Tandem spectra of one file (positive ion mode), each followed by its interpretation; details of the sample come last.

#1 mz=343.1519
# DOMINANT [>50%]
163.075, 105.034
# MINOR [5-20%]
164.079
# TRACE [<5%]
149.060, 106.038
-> Candidate ion formulas, none certain: C15H23N2O7+, score 0.27. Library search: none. RT = 4 s

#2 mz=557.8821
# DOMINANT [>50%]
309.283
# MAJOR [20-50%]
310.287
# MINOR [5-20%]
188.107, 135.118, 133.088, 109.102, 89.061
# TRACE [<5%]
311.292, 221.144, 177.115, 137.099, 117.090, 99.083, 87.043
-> By mass alone: 135.118 C10H15+, 109.102 C8H13+, 89.061 C4H9O2+. No confident formula. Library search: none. RT = 496 s

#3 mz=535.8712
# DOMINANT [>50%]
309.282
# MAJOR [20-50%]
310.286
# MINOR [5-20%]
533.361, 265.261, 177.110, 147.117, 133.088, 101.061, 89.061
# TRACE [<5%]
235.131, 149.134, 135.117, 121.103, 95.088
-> By mass alone: 147.117 C11H15+, 101.061 C5H9O2+, 89.061 C4H9O2+. No confident formula. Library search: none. RT = 498 s

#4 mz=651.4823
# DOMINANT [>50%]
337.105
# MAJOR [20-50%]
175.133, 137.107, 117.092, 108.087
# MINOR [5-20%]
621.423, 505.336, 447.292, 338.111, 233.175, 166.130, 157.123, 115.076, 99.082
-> By mass alone: 99.082 C6H11O+. No confident formula. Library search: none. RT = 679 s

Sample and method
Organism: Homo sapiens
Acquired on: maXis
Preparation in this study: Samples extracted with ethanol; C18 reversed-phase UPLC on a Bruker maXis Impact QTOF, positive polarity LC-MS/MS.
Material: feces
Method: C18 RP-UPLC maXis Impact positive mode
Clinical group: healthy late preterm infant
